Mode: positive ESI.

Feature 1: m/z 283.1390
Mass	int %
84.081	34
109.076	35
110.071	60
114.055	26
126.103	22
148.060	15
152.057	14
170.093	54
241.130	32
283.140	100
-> Neutral losses: C2H2O to 241.130. C12H19N4O4+; most likely C12H18N4O4 as [M+H]+. No structure assigned. This scan alone may not settle the call. RT = 19 s.
Structure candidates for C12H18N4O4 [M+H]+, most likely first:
CC(=O)NCCC(=O)NC(Cc1cncn1C)C(=O)O (in silico) (0.17)
something else (0.83)

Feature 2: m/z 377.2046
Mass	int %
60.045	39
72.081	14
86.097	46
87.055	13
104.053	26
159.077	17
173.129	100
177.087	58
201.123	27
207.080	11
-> Low-mass fragments fit 173.129 C8H17N2O2+, 87.055 C3H7N2O+, 86.097 C5H12N+, 72.081 C4H10N+, 60.045 C2H6NO+. Possible markers: 86.097 (leucine or isoleucine immonium). RT = 49 s

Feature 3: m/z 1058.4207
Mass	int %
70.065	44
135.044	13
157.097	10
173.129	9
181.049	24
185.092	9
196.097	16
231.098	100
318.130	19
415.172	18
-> Low-mass fragments fit 70.065 C4H8N+. Possible markers: 70.065 (proline immonium). RT = 96 s

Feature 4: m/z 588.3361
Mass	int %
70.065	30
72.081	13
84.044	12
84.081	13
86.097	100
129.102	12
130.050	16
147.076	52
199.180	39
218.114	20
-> Fragment formulas: 147.076 C5H11N2O3+, 86.097 C5H12N+. C25H46N7O9+; most likely C25H45N7O9 as [M+H]+. No structure assigned. Likely class: Polypeptides. RT = 91 s

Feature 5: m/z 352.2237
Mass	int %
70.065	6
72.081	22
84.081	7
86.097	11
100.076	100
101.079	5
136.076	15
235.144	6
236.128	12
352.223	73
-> C18H30N3O4+; most likely C18H29N3O4 as [M+H]+. No structure assigned. Likely class: Phenols. This scan alone may not settle the call. RT = 46 s.
Structure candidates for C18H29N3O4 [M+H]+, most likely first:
CC(=O)NCCCCNCCCNC(=O)CCc1ccc(O)c(O)c1 (in silico) (0.12)
CC(=O)NCCCNCCCCNC(=O)CCc1ccc(O)c(O)c1 (in silico) (0.05)
something else (0.83)

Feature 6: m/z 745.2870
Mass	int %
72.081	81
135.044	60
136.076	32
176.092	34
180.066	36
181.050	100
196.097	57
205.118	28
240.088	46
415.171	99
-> Low-mass fragments fit 136.076 C8H10NO+, 72.081 C4H10N+. Possible markers: 136.076 (tyrosine immonium). Ranked ion formulas (unconfirmed): C29H49N2O20+, score 0.43. RT = 27 s

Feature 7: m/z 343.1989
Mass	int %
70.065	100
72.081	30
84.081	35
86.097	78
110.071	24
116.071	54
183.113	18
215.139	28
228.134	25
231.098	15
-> Assigned ions: 116.071 C5H10NO2+, 86.097 C5H12N+, 70.065 C4H8N+. [M+H]+ of C15H26N4O5; a weak lead is Leu-Asn-Pro, CC(C)CC(N)C(=O)NC(CC(N)=O)C(=O)N1CCCC1C(=O)O or something close to it. RT = 45 s.
Structure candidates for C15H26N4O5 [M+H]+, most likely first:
Leu-Asn-Pro, CC(C)CC(N)C(=O)NC(CC(N)=O)C(=O)N1CCCC1C(=O)O (0.38)
Ile-Asn-Pro, CCC(C)C(N)C(=O)NC(CC(N)=O)C(=O)N1CCCC1C(=O)O (0.07)
something else (0.55)

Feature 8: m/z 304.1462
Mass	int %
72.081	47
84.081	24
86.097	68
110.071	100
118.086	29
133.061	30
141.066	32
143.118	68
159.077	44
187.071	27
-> Low-mass fragments fit 143.118 C7H15N2O+, 118.086 C5H12NO2+, 110.071 C5H8N3+, 86.097 C5H12N+, 72.081 C4H10N+. Possible markers: 110.071 (histidine immonium), 86.097 (leucine or isoleucine immonium). RT = 28 s

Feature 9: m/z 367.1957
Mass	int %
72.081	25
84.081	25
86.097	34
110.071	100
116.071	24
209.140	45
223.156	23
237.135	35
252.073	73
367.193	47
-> C15H28N4NaO5+; most likely C15H28N4O5 as [M+Na]+. No structure assigned. Another ion of the same compound would help confirm this. RT = 52 s

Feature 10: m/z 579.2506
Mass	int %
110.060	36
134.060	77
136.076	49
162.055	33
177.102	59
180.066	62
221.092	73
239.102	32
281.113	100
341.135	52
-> Low-mass fragments fit 136.076 C8H10NO+, 110.060 C6H8NO+. Possible markers: 136.076 (tyrosine immonium). Ranked ion formulas (unconfirmed): C23H39N4O13+, score 0.16. RT = 28 s

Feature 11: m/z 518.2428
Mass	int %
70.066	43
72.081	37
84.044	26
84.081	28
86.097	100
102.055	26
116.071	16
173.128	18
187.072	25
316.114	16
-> Tentative composition C21H36N5O10+. This scan alone may not settle the call. RT = 79 s

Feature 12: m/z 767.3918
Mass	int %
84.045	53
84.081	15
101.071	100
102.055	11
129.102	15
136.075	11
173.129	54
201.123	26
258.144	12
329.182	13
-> Low-mass fragments fit 102.055 C4H8NO2+, 101.071 C4H9N2O+, 84.081 C5H10N+, 84.045 C4H6NO+. Possible markers: 84.045 (glutamate or glutamine fragment). RT = 74 s

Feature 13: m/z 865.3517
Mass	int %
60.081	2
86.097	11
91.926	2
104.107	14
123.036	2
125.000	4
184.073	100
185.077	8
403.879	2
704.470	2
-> Low-mass fragments fit 104.107 C5H14NO+, 86.097 C5H12N+. RT = 68 s

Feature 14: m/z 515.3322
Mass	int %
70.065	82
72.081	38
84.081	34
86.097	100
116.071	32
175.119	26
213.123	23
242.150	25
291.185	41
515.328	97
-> Fragment formulas: 86.097 C5H12N+, 70.065 C4H8N+. Tentative composition C22H43N8O6+. RT = 43 s

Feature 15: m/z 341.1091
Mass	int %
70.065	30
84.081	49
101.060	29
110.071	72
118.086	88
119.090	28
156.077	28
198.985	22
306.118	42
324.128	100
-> Low-mass fragments fit 118.086 C5H12NO2+, 101.060 C5H9O2+, 84.081 C5H10N+, 70.065 C4H8N+. Possible markers: 84.081 (lysine or pipecolate immonium), 70.065 (proline immonium). RT = 18 s

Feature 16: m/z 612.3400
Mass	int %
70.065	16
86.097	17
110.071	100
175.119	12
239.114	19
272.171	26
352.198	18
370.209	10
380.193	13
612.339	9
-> Low-mass fragments fit 86.097 C5H12N+, 70.065 C4H8N+. Possible markers: 86.097 (leucine or isoleucine immonium), 70.065 (proline immonium). RT = 96 s

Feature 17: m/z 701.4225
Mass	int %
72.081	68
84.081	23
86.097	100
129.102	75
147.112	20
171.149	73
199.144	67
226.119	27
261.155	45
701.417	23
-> Low-mass fragments fit 171.149 C9H19N2O+, 147.112 C6H15N2O2+, 86.097 C5H12N+, 84.081 C5H10N+, 72.081 C4H10N+. Possible markers: 86.097 (leucine or isoleucine immonium), 84.081 (lysine or pipecolate immonium). RT = 50 s

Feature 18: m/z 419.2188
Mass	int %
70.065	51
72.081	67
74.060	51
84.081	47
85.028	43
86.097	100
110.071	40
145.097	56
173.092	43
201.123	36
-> Low-mass fragments fit 145.097 C6H13N2O2+, 86.097 C5H12N+, 74.060 C3H8NO+, 72.081 C4H10N+, 70.065 C4H8N+. Possible markers: 86.097 (leucine or isoleucine immonium), 70.065 (proline immonium). RT = 70 s

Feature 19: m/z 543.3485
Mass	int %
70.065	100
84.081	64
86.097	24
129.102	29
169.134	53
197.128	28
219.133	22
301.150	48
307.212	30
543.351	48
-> Main product ions: 169.134 C9H17N2O+, 84.081 C5H10N+, 70.065 C4H8N+. Tentative composition C25H47N6O7+. RT = 57 s

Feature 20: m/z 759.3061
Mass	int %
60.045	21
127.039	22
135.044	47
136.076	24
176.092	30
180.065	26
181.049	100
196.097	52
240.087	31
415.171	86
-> Low-mass fragments fit 136.076 C8H10NO+, 127.039 C6H7O3+, 60.045 C2H6NO+. Possible markers: 136.076 (tyrosine immonium). RT = 91 s

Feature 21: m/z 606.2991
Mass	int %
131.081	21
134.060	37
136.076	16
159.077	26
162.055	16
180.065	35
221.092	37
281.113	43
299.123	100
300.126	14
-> Low-mass fragments fit 159.077 C6H11N2O3+, 136.076 C8H10NO+, 131.081 C5H11N2O2+. Possible markers: 136.076 (tyrosine immonium). RT = 40 s

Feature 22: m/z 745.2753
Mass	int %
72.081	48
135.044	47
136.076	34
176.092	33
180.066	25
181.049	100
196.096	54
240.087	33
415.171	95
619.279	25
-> Low-mass fragments fit 72.081 C4H10N+. RT = 39 s

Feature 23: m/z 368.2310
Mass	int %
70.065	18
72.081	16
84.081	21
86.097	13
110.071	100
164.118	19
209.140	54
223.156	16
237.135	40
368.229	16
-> Peaks explained: 237.135 C11H17N4O2+, 209.140 C10H17N4O+, 110.071 C5H8N3+. C17H30N5O4+; most likely C17H29N5O4 as [M+H]+. No structure assigned. RT = 39 s.
Structure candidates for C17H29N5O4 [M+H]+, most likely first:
CCC(C)C(NC(=O)C(NC(=O)C(N)Cc1cnc[nH]1)C(C)C)C(=O)O (0.17)
CC(C)CC(NC(=O)C(NC(=O)C(N)Cc1cnc[nH]1)C(C)C)C(=O)O (0.06)
something else (0.77)

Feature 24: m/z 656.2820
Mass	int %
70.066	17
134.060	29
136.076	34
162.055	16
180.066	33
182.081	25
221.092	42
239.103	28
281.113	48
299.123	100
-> Low-mass fragments fit 136.076 C8H10NO+, 70.066 C4H8N+. Possible markers: 136.076 (tyrosine immonium), 70.066 (proline immonium). RT = 47 s

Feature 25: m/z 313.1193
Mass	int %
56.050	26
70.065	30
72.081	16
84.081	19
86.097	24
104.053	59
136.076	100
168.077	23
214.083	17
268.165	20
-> Fragment formulas: 136.076 C8H10NO+, 104.053 C4H10NS+, 70.065 C4H8N+. C14H21N2O4S+; most likely C14H20N2O4S as [M+H]+. No structure assigned. Likely class: Carboxylic acids and derivatives. RT = 55 s.
Structure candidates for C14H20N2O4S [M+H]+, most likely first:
Methionyl-tyrosine, CSCCC(N)C(=O)NC(Cc1ccc(O)cc1)C(=O)O (0.49)
Tyr-Met, CSCCC(NC(=O)C(N)Cc1ccc(O)cc1)C(=O)O (0.04)
something else (0.47)

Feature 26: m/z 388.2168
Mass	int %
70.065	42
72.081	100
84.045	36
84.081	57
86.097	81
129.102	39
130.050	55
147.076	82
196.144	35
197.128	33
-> [M+H]+ of C16H29N5O6; a weak lead is Gln-Leu-Gln, CC(C)CC(NC(=O)C(N)CCC(N)=O)C(=O)NC(CCC(N)=O)C(=O)O or something close to it. Likely class: Polypeptides. RT = 29 s.
Structure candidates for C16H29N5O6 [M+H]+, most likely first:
Gln-Leu-Gln, CC(C)CC(NC(=O)C(N)CCC(N)=O)C(=O)NC(CCC(N)=O)C(=O)O (0.39)
Gln-Ile-Gln, CCC(C)C(NC(=O)C(N)CCC(N)=O)C(=O)NC(CCC(N)=O)C(=O)O (0.06)
something else (0.55)

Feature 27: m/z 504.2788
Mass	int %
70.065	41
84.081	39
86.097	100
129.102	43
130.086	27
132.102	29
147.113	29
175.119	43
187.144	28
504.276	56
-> Low-mass fragments fit 147.113 C6H15N2O2+, 129.102 C6H13N2O+, 86.097 C5H12N+, 84.081 C5H10N+, 70.065 C4H8N+. Possible markers: 86.097 (leucine or isoleucine immonium), 84.081 (lysine or pipecolate immonium), 70.065 (proline immonium). RT = 25 s

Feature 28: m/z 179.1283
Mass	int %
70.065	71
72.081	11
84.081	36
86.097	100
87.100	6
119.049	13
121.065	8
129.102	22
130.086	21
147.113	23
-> Tentative composition C9H15N4+. The call may need more than this one scan. RT = 27 s

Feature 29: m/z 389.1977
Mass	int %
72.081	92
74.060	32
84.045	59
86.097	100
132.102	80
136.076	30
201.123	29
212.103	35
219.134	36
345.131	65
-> Low-mass fragments fit 132.102 C6H14NO2+, 86.097 C5H12N+, 84.045 C4H6NO+, 74.060 C3H8NO+, 72.081 C4H10N+. Possible markers: 86.097 (leucine or isoleucine immonium), 84.045 (glutamate or glutamine fragment). RT = 63 s

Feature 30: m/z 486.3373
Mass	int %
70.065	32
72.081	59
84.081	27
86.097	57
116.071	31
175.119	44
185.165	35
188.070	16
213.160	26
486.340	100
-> C22H44N7O5+; most likely C22H43N7O5 as [M+H]+. No structure assigned. Likely class: Polypeptides. RT = 59 s

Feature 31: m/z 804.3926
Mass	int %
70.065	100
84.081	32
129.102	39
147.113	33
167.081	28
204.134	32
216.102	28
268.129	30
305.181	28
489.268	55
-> Fragments: 129.102 C6H13N2O+, 70.065 C4H8N+. Tentative composition C41H54N7O10+. RT = 94 s

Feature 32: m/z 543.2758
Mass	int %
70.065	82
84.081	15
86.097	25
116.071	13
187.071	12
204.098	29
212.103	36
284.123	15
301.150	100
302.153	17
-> Assigned ions: 284.123 C12H18N3O5+, 212.103 C9H14N3O3+, 204.098 C7H14N3O4+, 86.097 C5H12N+, 84.081 C5H10N+, 70.065 C4H8N+. C23H39N6O9+; most likely C23H38N6O9 as [M+H]+. No structure assigned. RT = 65 s

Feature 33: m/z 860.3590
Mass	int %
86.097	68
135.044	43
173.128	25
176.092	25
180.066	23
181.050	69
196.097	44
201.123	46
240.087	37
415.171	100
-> Low-mass fragments fit 86.097 C5H12N+. Possible markers: 86.097 (leucine or isoleucine immonium). RT = 87 s

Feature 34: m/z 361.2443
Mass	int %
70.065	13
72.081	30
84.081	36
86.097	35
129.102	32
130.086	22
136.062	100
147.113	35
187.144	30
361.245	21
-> Fragment formulas: 147.113 C6H15N2O2+, 86.097 C5H12N+, 84.081 C5H10N+. The ion is C16H33N4O5+. Likely class: Polypeptides. RT = 22 s

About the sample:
Organism or sample type: Mus musculus
Mass spectrometer: Q Exactive
Study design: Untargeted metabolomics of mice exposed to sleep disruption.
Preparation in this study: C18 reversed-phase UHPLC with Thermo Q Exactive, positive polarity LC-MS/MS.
Treatment: sleep disruption (group not specified)
Strain: C57BL/6N
Method: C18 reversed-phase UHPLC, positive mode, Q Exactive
Data set: ONR MouseStudy
